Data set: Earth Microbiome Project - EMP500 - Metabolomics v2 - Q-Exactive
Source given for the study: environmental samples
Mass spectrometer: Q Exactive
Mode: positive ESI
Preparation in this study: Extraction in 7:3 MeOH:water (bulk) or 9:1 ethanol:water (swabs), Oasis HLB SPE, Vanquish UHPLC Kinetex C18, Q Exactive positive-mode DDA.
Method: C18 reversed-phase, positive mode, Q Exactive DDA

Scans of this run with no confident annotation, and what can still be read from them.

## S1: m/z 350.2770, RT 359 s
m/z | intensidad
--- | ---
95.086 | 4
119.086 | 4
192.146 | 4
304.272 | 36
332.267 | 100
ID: The ion is C22H37O3+. The selected precursor is its M+1 isotope peak.

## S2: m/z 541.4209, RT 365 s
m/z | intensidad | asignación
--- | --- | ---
69.070 | 7 | C5H9+
81.070 | 7 | C6H9+
83.086 | 6 | C6H11+
86.097 | 61 | C5H12N+
95.085 | 10 | C7H11+
97.101 | 6 | C7H13+
114.091 | 18 | C6H12NO+
132.102 | 100 | C6H14NO2+
135.117 | 8 | C10H15+
142.087 | 5 | C7H12NO2+
160.097 | 9 | C7H14NO3+
541.419 | 5 | C30H57N2O6+ precursor
ID: Ion formula probably C30H57N2O6+. Likely class: Carboxylic acids and derivatives. Confidence 0.61.

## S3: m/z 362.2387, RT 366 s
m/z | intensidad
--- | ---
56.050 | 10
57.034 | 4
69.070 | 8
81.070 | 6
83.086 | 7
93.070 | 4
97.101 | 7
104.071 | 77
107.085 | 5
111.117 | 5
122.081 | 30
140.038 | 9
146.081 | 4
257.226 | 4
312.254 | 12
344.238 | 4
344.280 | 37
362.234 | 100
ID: Low-mass fragments fit 122.081 C4H12NO3+, 111.117 C8H15+, 107.085 C8H11+, 104.071 C4H10NO2+, 97.101 C7H13+, 93.070 C7H9+, 83.086 C6H11+, 81.070 C6H9+, 69.070 C5H9+, 56.050 C3H6N+. Formula: undetermined. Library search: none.

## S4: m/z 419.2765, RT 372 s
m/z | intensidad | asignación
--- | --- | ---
57.034 | 2 | C3H5O+
67.055 | 3 | C5H7+
81.070 | 3 | C6H9+
93.070 | 4 | C7H9+
95.950 | 2 | 
147.042 | 16 | C7H8NaO2+
202.154 | 2 | 
237.147 | 4 | C12H22NaO3+
296.218 | 2 | 
318.180 | 24 | C17H27NaO4+•
319.187 | 16 | C17H28NaO4+
419.278 | 100 | C23H40NaO5+ precursor
ID: Ion C23H40NaO5+, likely [M+Na]+ of C23H40O5; structure open. Confidence 0.84.

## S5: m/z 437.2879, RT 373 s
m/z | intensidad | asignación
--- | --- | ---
81.070 | 5 | C6H9+
83.086 | 4 | C6H11+
93.070 | 4 | C7H9+
95.086 | 6 | C7H11+
107.086 | 8 | C8H11+
109.102 | 5 | C8H13+
147.041 | 41 | C7H8NaO2+
174.894 | 5 | 
186.113 | 22 | 
187.115 | 8 | 
318.180 | 53 | 
319.188 | 34 | C17H28NaO4+
334.105 | 5 | 
351.097 | 6 | 
419.276 | 100 | C23H40NaO5+
ID: Ion formula probably C23H42NaO6+. Confidence 0.51.

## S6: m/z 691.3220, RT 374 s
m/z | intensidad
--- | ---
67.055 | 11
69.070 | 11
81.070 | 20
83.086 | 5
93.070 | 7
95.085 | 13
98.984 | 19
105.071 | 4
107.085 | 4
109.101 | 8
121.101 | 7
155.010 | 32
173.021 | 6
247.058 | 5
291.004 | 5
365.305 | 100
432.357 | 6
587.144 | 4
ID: Low-mass fragments fit 121.101 C9H13+, 109.101 C8H13+, 95.085 C7H11+, 93.070 C7H9+, 83.086 C6H11+, 81.070 C6H9+, 69.070 C5H9+, 67.055 C5H7+. Formula: undetermined. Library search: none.

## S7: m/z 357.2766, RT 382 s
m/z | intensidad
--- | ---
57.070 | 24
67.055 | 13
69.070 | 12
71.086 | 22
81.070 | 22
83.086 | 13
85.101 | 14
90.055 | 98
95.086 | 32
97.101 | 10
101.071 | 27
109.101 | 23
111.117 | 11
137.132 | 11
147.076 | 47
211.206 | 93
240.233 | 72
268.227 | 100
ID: The ion is C22H38NaO2+. Another ion of the same compound would help confirm this.

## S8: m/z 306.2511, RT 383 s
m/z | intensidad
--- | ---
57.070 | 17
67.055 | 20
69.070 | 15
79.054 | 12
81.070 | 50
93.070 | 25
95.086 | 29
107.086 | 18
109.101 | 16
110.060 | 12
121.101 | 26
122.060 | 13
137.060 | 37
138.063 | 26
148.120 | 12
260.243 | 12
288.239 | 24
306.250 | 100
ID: Low-mass fragments fit 109.101 C8H13+, 95.086 C7H11+, 93.070 C7H9+, 81.070 C6H9+, 79.054 C6H7+, 69.070 C5H9+, 67.055 C5H7+. Formula: undetermined. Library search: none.

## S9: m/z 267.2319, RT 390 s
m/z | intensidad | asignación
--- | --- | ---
57.070 | 49 | C4H9+
67.055 | 45 | C5H7+
69.070 | 41 | C5H9+
81.070 | 77 | C6H9+
93.070 | 46 | C7H9+
95.086 | 98 | C7H11+
109.101 | 56 | C8H13+
129.070 | 34 | 
133.101 | 45 | C10H13+
141.070 | 86 | 
155.086 | 40 | 
169.101 | 69 | 
183.117 | 100 | 
197.133 | 69 | 
207.211 | 49 | C15H27+
211.148 | 39 | 
225.164 | 44 | 
231.210 | 53 | C17H27+
ID: The ion is C17H31O2+. Confidence 0.91.
Structure candidates for C17H30O2 [M+H]+, most likely first: 4-dodecyl-2-methyl-2H-furan-5-one, CCCCCCCCCCCCC1=CC(C)OC1=O: 0.10; 5-tridecyl-3H-furan-2-one, CCCCCCCCCCCCCC1=CCC(=O)O1: 0.04; 3-tridecyl-2H-furan-5-one, CCCCCCCCCCCCCC1=CC(=O)OC1: 0.03; none of these: 0.83

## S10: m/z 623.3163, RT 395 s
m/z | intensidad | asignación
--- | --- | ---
57.070 | 25 | C4H9+
69.070 | 7 | C5H9+
71.086 | 19 | C5H11+
81.070 | 8 | C6H9+
85.102 | 12 | C6H13+
95.085 | 11 | C7H11+
120.966 | 10 | 
176.992 | 24 | C3H7NaO5P+
195.003 | 7 | C3H9NaO6P+
203.053 | 26 | C6H12NaO6+
265.009 | 45 | C6H11NaO8P+
283.019 | 100 | C6H13NaO9P+
341.305 | 93 | C21H41O3+
357.055 | 7 | C9H19NaO11P+
381.299 | 7 | C23H41O4+
443.253 | 82 | C21H41NaO6P+
461.262 | 13 | 
623.315 | 43 | C27H53NaO12P+ precursor
ID: Probably LPI 18:0, C27H53O12P, as [M+Na]+. Confidence 0.77.

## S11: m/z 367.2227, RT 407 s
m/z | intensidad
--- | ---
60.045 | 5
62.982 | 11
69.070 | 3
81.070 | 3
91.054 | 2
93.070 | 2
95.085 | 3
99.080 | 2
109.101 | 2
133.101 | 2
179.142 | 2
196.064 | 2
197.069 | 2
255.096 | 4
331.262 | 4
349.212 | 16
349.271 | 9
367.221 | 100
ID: Neutral losses: H2O to 349.212. Low-mass fragments fit 133.101 C10H13+, 109.101 C8H13+, 99.080 C6H11O+, 95.085 C7H11+, 93.070 C7H9+, 91.054 C7H7+, 81.070 C6H9+, 69.070 C5H9+, 60.045 C2H6NO+. Formula: undetermined. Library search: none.

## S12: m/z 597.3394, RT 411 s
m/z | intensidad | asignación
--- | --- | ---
57.070 | 9 | C4H9+
67.055 | 7 | C5H7+
69.070 | 8 | C5H9+
71.086 | 11 | C5H11+
81.070 | 11 | C6H9+
83.086 | 11 | C6H11+
85.101 | 5 | C6H13+
95.085 | 17 | C7H11+
97.101 | 12 | C7H13+
98.984 | 26 | H4O4P+
109.028 | 5 | C6H5O2+
109.101 | 10 | C8H13+
111.117 | 8 | C8H15+
123.117 | 7 | C9H15+
155.010 | 100 | C3H8O5P+
184.073 | 10 | 
355.320 | 61 | C22H43O3+
ID: Tentatively the lipid LPI 19:0 (C28H55O12P, [M+H-H2O]+). Confidence 0.68.

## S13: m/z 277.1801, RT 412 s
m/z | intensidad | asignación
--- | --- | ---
67.055 | 19 | C5H7+
69.070 | 17 | C5H9+
81.070 | 31 | C6H9+
91.054 | 38 | C7H7+
93.070 | 28 | C7H9+
95.085 | 24 | C7H11+
105.070 | 44 | C8H9+
107.085 | 19 | C8H11+
119.085 | 100 | C9H11+
121.101 | 18 | C9H13+
133.101 | 66 | C10H13+
137.060 | 52 | C8H9O2+
137.096 | 19 | C9H13O+
147.080 | 17 | C10H11O+
147.117 | 28 | C11H15+
165.091 | 26 | C10H13O2+
231.211 | 53 | 
259.206 | 19 | 
ID: Ion formula probably C17H25O3+. A better scan would help confirm this. Confidence 0.80.

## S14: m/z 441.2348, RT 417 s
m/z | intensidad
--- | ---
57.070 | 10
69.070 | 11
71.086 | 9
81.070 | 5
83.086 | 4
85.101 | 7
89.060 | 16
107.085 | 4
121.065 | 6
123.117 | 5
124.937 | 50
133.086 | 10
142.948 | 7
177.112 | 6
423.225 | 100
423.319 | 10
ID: Neutral losses: H2O to 423.225. Low-mass fragments fit 133.086 C6H13O3+, 123.117 C9H15+, 121.065 C8H9O+, 89.060 C4H9O2+, 85.101 C6H13+, 71.086 C5H11+, 69.070 C5H9+. Formula: undetermined. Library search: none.

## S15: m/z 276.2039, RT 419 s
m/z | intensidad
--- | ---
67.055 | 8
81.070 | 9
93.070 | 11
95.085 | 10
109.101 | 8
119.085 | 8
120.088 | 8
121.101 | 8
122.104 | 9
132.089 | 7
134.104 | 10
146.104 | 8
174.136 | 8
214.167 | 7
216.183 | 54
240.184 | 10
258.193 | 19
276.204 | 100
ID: The ion is C18H27O2+. The selected precursor is its M+1 isotope peak.

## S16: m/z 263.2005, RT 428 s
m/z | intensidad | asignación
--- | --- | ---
67.055 | 14 | C5H7+
69.070 | 7 | C5H9+
79.054 | 13 | C6H7+
81.070 | 27 | C6H9+
83.086 | 7 | C6H11+
93.070 | 29 | C7H9+
95.086 | 25 | C7H11+
107.085 | 32 | C8H11+
109.101 | 11 | C8H13+
119.085 | 7 | C9H11+
121.101 | 48 | C9H13+
133.101 | 8 | C10H13+
135.117 | 62 | C10H15+
147.117 | 7 | C11H15+
149.133 | 24 | C11H17+
163.112 | 7 | C11H15O+
181.122 | 8 | C11H17O2+
263.201 | 100 | C17H27O2+ precursor
ID: Tentatively the lipid FA 17:3;O (C17H28O3, [M+H-H2O]+). Confidence 0.56.

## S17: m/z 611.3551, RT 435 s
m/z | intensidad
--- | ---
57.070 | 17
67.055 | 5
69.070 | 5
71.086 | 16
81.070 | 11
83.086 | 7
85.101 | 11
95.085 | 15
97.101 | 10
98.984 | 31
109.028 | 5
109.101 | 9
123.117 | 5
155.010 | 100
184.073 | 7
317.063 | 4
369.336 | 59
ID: Low-mass fragments fit 109.101 C8H13+, 109.028 C6H5O2+, 97.101 C7H13+, 95.085 C7H11+, 85.101 C6H13+, 83.086 C6H11+, 81.070 C6H9+, 71.086 C5H11+, 69.070 C5H9+, 67.055 C5H7+. Formula candidates: C29H56O11P+, score 0.32; C34H52NaO8+, score 0.11. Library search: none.

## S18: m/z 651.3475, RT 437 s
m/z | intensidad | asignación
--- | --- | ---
57.070 | 24 | C4H9+
71.086 | 18 | C5H11+
81.070 | 8 | C6H9+
85.101 | 11 | C6H13+
95.086 | 13 | C7H11+
97.101 | 7 | C7H13+
109.101 | 8 | C8H13+
120.966 | 9 | 
176.992 | 27 | C3H7NaO5P+
195.003 | 10 | C3H9NaO6P+
203.052 | 27 | C6H12NaO6+
265.008 | 52 | C6H11NaO8P+
283.019 | 100 | C6H13NaO9P+
369.337 | 83 | C23H45O3+
409.326 | 6 | 
471.284 | 64 | C23H45NaO6P+
489.297 | 8 | C25H46O7P+
651.345 | 26 | C29H57NaO12P+ precursor
ID: Probably LPI 20:0, C29H57O12P, as [M+Na]+. Confidence 0.78.

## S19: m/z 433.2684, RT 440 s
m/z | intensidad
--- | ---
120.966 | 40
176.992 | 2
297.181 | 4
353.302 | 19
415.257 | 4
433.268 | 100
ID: Ion formula probably C20H43NaO6P+.

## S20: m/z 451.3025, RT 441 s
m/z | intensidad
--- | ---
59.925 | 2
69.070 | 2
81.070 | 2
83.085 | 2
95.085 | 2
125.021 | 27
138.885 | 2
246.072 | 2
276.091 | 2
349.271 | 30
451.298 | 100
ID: Low-mass fragments fit 95.085 C7H11+, 83.085 C6H11+, 81.070 C6H9+, 69.070 C5H9+. Formula candidates: C24H44NaO6+, score 0.13. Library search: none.

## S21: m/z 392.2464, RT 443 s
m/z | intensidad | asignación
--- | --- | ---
69.070 | 5 | C5H9+
81.070 | 8 | C6H9+
83.086 | 5 | C6H11+
95.085 | 13 | C7H11+
109.101 | 6 | C8H13+
140.037 | 100 | C3H10NO3S+
392.244 | 7 | C19H38NO5S+ precursor
ID: Ion formula probably C19H38NO5S+. Confidence 0.59.

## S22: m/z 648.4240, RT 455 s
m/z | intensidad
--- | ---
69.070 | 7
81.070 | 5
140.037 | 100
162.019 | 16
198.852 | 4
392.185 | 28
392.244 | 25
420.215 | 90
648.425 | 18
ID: Low-mass fragments fit 81.070 C6H9+, 69.070 C5H9+. Formula: undetermined. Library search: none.

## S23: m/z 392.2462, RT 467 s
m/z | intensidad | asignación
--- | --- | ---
69.070 | 5 | C5H9+
81.070 | 7 | C6H9+
95.085 | 12 | C7H11+
109.101 | 7 | C8H13+
140.037 | 100 | C3H10NO3S+
392.246 | 11 | C19H38NO5S+ precursor
ID: Ion formula probably C19H38NO5S+. Confidence 0.59.

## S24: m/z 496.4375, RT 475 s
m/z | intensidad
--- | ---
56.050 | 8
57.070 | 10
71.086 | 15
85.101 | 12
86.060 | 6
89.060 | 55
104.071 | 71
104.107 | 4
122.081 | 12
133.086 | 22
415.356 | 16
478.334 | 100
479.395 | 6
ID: Low-mass fragments fit 133.086 C6H13O3+, 122.081 C4H12NO3+, 104.071 C4H10NO2+, 89.060 C4H9O2+, 86.060 C4H8NO+, 85.101 C6H13+, 71.086 C5H11+, 57.070 C4H9+, 56.050 C3H6N+. Formula: undetermined. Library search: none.

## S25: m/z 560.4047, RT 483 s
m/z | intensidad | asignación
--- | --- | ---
86.097 | 20 | C5H12N+
104.107 | 100 | C5H14NO+
146.982 | 9 | C2H5NaO4P+
501.331 | 61 | C25H51NaO6P+
560.405 | 16 | C28H60NNaO6P+ precursor
ID: Probably LPC O-20:0, C28H60NO6P, as [M+Na]+. Confidence 0.78.
